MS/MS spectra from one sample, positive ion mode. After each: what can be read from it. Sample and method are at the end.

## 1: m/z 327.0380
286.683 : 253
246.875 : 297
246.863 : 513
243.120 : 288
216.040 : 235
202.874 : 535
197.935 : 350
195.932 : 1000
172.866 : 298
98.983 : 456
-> Reads as inorganic or metal-containing ion. It comes off at 3.2 min.

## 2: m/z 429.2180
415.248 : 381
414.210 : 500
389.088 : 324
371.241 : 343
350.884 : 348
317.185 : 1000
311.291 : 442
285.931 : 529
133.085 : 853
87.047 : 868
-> Unknown. It comes off at 3.1 min.

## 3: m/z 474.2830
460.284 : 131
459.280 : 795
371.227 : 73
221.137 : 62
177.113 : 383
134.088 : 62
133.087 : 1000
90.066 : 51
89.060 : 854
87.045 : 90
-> Low-mass fragments fit 133.087 C6H13O3+, 89.060 C4H9O2+, 87.045 C4H7O2+. It comes off at 3.2 min.

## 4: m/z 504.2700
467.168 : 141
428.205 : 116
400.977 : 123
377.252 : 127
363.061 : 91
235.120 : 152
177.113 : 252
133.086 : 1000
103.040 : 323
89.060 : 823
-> Low-mass fragments fit 103.040 C4H7O3+, 89.060 C4H9O2+. It comes off at 3.2 min.

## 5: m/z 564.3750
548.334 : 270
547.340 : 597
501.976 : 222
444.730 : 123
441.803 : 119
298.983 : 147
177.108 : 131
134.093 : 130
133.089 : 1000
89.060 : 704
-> Low-mass fragments fit 89.060 C4H9O2+. It comes off at 3.3 min.

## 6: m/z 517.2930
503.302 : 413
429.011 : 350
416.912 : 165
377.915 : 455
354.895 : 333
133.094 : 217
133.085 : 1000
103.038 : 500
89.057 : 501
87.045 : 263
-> Unknown. It comes off at 3.3 min.

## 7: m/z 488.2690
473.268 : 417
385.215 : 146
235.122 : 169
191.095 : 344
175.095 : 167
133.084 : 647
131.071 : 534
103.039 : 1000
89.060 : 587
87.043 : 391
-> Low-mass fragments fit 131.071 C6H11O3+, 103.039 C4H7O3+, 89.060 C4H9O2+. It comes off at 3.2 min.

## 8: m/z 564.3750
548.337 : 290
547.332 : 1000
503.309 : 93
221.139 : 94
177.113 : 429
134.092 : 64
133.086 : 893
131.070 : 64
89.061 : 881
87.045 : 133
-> Ion formula probably C28H54NO10+. The call may need more than this one scan. It comes off at 3.3 min.

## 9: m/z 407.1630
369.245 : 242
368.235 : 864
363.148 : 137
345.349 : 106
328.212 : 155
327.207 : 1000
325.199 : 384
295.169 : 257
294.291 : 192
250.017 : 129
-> Mass differences fit SO3 to 327.207. It comes off at 3.1 min.

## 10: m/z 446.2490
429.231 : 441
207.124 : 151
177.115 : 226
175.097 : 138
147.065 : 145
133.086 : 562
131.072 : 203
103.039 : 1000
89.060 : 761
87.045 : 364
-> Low-mass fragments fit 103.039 C4H7O3+, 89.060 C4H9O2+, 87.045 C4H7O2+. It comes off at 3.1 min.

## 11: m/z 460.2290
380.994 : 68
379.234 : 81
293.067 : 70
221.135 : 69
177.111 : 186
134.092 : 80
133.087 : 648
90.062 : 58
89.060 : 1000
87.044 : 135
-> Low-mass fragments fit 133.087 C6H13O3+, 89.060 C4H9O2+, 87.044 C4H7O2+. It comes off at 3.2 min.

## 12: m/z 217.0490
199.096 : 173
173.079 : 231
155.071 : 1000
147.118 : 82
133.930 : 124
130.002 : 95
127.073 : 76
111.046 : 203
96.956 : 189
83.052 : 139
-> Low-mass fragments fit 155.071 C8H11O3+. It comes off at 3.0 min.

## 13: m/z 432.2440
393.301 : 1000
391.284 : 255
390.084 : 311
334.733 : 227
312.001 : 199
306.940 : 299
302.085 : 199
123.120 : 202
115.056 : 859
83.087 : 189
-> Not annotated. It comes off at 3.0 min.

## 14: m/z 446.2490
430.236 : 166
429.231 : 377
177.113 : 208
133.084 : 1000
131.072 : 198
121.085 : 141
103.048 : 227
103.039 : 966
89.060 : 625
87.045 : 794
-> Low-mass fragments fit 103.039 C4H7O3+, 89.060 C4H9O2+. It comes off at 3.1 min.

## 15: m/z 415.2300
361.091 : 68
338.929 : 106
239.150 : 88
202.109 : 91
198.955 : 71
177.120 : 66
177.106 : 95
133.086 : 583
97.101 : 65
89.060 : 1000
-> Low-mass fragments fit 133.086 C6H13O3+, 97.101 C7H13+, 89.060 C4H9O2+. It comes off at 3.1 min.

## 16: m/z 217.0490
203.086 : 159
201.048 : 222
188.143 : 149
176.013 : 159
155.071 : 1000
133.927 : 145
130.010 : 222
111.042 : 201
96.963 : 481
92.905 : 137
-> Low-mass fragments fit 155.071 C8H11O3+. It comes off at 3.0 min.

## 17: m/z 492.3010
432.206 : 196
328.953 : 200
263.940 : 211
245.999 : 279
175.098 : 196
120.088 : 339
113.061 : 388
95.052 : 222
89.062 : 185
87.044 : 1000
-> Low-mass fragments fit 113.061 C6H9O2+, 87.044 C4H7O2+. It comes off at 3.1 min.

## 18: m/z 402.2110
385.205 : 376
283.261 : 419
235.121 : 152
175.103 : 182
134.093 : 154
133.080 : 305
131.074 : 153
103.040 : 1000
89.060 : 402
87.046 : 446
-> Low-mass fragments fit 103.040 C4H7O3+, 89.060 C4H9O2+. It comes off at 3.1 min.

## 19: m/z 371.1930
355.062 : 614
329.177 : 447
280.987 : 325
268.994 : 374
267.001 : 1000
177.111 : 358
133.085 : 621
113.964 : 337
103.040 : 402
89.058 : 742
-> Unknown. It comes off at 3.0 min.

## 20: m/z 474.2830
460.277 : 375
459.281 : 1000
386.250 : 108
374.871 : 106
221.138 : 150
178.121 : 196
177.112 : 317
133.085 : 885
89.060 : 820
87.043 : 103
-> Low-mass fragments fit 89.060 C4H9O2+. It comes off at 3.2 min.

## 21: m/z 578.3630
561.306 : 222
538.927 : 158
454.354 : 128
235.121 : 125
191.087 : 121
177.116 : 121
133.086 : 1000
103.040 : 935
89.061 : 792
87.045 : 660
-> Low-mass fragments fit 133.086 C6H13O3+, 103.040 C4H7O3+, 89.061 C4H9O2+, 87.045 C4H7O2+. It comes off at 3.3 min.

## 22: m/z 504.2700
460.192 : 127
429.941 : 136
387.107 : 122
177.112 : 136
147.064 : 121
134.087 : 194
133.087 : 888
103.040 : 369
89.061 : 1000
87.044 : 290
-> Low-mass fragments fit 133.087 C6H13O3+, 87.044 C4H7O2+. It comes off at 3.2 min.

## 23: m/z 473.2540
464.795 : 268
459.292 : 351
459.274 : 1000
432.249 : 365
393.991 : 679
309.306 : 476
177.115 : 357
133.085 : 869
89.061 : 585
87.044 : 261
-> Low-mass fragments fit 87.044 C4H7O2+. It comes off at 3.2 min.

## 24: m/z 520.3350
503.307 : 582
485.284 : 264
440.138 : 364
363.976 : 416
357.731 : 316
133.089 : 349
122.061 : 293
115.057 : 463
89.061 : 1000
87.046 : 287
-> Ion formula probably C22H50NO12+. Some main peaks are unassigned, so the spectrum may be mixed. It comes off at 3.2 min.

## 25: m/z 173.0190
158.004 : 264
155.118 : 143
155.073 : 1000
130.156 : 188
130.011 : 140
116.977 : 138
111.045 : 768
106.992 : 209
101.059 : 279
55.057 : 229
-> Unknown. It comes off at 3.0 min.

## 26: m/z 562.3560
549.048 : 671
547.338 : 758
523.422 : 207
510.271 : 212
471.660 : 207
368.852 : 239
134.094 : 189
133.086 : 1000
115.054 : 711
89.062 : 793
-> Low-mass fragments fit 115.054 C9H7+. It comes off at 3.3 min.

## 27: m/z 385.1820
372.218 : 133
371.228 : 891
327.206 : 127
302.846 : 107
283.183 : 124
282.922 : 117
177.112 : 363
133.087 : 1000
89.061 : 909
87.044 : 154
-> Low-mass fragments fit 89.061 C4H9O2+, 87.044 C4H7O2+. It comes off at 3.0 min.

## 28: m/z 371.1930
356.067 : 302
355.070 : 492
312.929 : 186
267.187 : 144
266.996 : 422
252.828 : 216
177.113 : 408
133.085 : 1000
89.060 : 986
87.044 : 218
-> Low-mass fragments fit 89.060 C4H9O2+, 87.044 C4H7O2+. It comes off at 3.0 min.

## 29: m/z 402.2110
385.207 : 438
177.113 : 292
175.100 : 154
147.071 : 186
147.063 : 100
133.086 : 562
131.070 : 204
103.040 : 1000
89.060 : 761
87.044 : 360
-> Low-mass fragments fit 133.086 C6H13O3+, 131.070 C6H11O3+, 89.060 C4H9O2+, 87.044 C4H7O2+. Candidate ion formulas, none certain: C17H33NNaO8+, score 0.11. It comes off at 3.0 min.

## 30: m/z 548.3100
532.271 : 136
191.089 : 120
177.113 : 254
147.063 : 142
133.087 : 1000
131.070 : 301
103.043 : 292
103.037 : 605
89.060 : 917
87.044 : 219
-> Low-mass fragments fit 133.087 C6H13O3+, 89.060 C4H9O2+, 87.044 C4H7O2+. It comes off at 3.3 min.

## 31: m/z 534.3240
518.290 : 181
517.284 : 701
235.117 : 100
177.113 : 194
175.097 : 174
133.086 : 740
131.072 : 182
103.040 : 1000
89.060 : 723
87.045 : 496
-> Low-mass fragments fit 133.086 C6H13O3+, 89.060 C4H9O2+, 87.045 C4H7O2+. It comes off at 3.3 min.

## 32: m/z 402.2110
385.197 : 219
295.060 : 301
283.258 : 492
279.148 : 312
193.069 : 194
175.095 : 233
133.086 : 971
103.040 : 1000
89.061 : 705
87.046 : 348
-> Low-mass fragments fit 103.040 C4H7O3+, 89.061 C4H9O2+. It comes off at 3.0 min.

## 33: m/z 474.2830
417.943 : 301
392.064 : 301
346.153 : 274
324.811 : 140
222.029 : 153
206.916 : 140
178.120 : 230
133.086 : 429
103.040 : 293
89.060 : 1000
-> Low-mass fragments fit 133.086 C6H13O3+, 89.060 C4H9O2+. It comes off at 3.1 min.

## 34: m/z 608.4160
592.362 : 182
591.358 : 723
547.328 : 66
355.069 : 81
221.136 : 53
177.113 : 295
133.087 : 839
117.093 : 51
89.060 : 1000
87.045 : 182 C4H7O2+
-> Ion formula probably C34H58NO8+. A better scan would help confirm this. It comes off at 3.3 min.

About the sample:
Source given for the study: Lecanicillium psalliotae
Acquired on: Xevo TQ MS
Strain: H35
Study: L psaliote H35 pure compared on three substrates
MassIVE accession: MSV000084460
